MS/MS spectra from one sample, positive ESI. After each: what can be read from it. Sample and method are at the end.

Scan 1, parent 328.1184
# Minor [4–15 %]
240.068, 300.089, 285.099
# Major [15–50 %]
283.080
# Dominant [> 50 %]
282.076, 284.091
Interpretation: Likely formula C18H17NO5 ([M+H]+, ion C18H18NO5+). Estimated probability 0.72. Elutes at 4.5 min.
Peak formulas, by exact mass: 284.091 C16H14NO4+ (loss of C2H4O); 282.076 C16H12NO4+ (loss of C2H6O)

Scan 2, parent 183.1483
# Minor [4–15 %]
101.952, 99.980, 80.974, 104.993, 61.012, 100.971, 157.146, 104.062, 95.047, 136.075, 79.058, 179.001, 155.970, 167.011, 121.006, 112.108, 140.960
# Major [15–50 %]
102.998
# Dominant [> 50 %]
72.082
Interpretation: Ion formula probably C10H19N2O+. This scan alone may not settle the call. Estimated probability 0.88. Elutes at 3.4 min.
Chance of each structure for C10H20N2O2 [M+H-H2O]+: Valrocemide, CCCC(CCC)C(=O)NCC(N)=O: 30%; something else: 70%
Peak formulas, by exact mass: 72.082 C4H10N+

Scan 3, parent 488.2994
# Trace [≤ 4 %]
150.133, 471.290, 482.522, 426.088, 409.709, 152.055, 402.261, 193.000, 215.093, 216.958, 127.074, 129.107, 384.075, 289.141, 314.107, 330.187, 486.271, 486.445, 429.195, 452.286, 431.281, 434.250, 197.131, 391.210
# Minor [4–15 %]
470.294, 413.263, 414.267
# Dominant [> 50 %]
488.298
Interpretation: Composition C26H43NNaO6+; not identified further. This scan alone may not settle the call. Elutes at 4.6 min.

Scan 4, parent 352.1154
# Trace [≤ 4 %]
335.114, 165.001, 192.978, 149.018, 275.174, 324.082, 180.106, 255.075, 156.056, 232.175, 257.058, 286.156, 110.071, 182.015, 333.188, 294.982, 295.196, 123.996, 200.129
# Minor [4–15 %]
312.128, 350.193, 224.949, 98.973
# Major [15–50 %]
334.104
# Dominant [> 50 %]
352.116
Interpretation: Ion formula probably C20H18NO5+. This scan alone may not settle the call. Estimated probability 0.78. Elutes at 4.4 min.
Peak formulas, by exact mass: 352.116 C20H18NO5+ (precursor); 334.104 C20H16NO4+ (loss of H2O)

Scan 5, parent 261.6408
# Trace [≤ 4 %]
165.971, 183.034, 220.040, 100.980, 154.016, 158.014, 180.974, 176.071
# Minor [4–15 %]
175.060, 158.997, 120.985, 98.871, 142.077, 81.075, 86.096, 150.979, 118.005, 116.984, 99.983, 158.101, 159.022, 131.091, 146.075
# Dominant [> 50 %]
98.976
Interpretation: Reads as inorganic or metal-containing ion. This scan alone may not settle the call. Estimated probability 0.77. Elutes at 4.7 min.

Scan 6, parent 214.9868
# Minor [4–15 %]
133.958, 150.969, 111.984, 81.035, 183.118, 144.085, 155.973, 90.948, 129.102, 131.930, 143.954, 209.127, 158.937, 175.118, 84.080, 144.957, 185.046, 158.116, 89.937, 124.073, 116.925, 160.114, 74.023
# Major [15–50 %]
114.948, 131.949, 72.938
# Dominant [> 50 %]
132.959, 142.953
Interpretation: Reads as inorganic or metal-containing ion. Estimated probability 0.80. Elutes at 1.9 min.

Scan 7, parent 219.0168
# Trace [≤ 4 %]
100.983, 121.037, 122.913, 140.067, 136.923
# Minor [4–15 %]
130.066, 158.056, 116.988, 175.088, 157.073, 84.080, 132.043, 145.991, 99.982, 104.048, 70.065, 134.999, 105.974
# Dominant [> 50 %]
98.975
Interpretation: Reads as inorganic or metal-containing ion. This scan alone may not settle the call. Estimated probability 0.78. Elutes at 0.7 min.

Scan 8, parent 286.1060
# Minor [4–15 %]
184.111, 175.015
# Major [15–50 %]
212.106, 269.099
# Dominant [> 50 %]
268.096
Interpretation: [M+H]+ of C16H15NO4, probably Coumarin 343, O=C(O)c1cc2cc3c4c(c2oc1=O)CCCN4CCC3. Likely class: Coumarins and derivatives. Estimated probability 0.82. Elutes at 5.1 min.
Chance of each structure for C16H15NO4 [M+H]+: Coumarin 343, O=C(O)c1cc2cc3c4c(c2oc1=O)CCCN4CCC3: 82%; something else: 18%
Peak formulas, by exact mass: 268.096 C16H14NO3+ (loss of H2O); 212.106 C14H14NO+ (loss of C2H2O3); 184.111 C13H14N+

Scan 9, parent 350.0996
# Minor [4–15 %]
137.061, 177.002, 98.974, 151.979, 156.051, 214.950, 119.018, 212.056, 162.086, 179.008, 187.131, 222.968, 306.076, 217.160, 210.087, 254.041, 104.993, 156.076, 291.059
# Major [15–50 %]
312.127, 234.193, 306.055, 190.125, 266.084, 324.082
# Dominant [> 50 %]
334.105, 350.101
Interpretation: Ion formula probably C18H17NNaO5+. This scan alone may not settle the call. Elutes at 4.6 min.

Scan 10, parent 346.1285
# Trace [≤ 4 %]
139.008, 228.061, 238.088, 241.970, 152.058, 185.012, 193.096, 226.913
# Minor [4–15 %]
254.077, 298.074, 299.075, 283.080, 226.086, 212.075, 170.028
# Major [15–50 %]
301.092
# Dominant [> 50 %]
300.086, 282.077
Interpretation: Likely formula C18H19NO6 ([M+H]+, ion C18H20NO6+). Estimated probability 0.84. Elutes at 3.8 min.
Peak formulas, by exact mass: 300.086 C16H14NO5+ (loss of C2H6O); 282.077 C16H12NO4+ (loss of C2H8O2); 226.086 C14H12NO2+

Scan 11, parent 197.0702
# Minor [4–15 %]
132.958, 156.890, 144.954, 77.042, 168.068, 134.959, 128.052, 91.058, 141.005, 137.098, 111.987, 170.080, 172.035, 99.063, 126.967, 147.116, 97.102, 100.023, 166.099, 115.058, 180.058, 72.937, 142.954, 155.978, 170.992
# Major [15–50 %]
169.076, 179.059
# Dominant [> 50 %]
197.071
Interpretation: Likely formula C12H8N2O ([M+H]+, ion C12H9N2O+). Elutes at 5.2 min.

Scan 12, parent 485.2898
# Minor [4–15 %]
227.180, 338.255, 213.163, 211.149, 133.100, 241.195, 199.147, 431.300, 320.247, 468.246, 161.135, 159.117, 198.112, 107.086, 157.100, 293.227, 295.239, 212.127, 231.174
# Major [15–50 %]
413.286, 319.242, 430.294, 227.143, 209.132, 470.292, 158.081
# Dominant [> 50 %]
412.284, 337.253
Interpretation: Ion formula probably C22H46O9P+. The call may need more than this one scan. Elutes at 4.7 min.

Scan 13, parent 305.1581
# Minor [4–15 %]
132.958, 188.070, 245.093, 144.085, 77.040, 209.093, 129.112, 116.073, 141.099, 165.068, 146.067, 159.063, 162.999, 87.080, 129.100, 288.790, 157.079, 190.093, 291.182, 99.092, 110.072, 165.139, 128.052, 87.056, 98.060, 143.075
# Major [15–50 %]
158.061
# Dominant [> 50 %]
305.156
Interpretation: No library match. No confident formula. Elutes at 2.3 min.

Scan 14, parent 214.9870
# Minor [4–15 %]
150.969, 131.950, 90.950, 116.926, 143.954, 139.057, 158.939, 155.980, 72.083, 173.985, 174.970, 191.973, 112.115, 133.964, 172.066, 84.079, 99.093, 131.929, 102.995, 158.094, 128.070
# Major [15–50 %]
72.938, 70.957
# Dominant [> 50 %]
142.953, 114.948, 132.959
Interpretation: Reads as inorganic or metal-containing ion. Estimated probability 0.80. Elutes at 0.7 min.

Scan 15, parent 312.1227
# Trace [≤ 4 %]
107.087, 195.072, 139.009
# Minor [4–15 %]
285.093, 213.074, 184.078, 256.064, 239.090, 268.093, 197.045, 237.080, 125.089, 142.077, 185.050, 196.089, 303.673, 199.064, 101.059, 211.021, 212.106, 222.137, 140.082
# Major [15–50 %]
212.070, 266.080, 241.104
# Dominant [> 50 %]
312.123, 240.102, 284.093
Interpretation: Likely formula C18H17NO4 ([M+H]+, ion C18H18NO4+). Estimated probability 0.81. Elutes at 4.5 min.
Chance of each structure for C18H17NO4 [M+H]+: CCOC(=O)c1oc2c(c1C)c(=O)n1c3c(cccc23)CCC1 (in silico): 10%; something else: 90%
Peak formulas, by exact mass: 312.123 C18H18NO4+ (precursor); 284.093 C16H14NO4+ (loss of C2H4); 266.080 C16H12NO3+ (loss of C2H6O); 240.102 C15H14NO2+ (loss of C3H4O2); 212.106 C14H14NO+; 212.070 C13H10NO2+; 101.059 C5H9O2+

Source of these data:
Instrument: impact
Study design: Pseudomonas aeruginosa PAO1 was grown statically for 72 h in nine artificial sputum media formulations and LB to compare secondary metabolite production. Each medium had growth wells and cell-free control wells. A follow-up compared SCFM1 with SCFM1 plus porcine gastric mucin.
This injection: medium: SDSU artificial sputum medium; setting: static 24-well plate, 37 C; time: 72 h; run type: medium control
Study: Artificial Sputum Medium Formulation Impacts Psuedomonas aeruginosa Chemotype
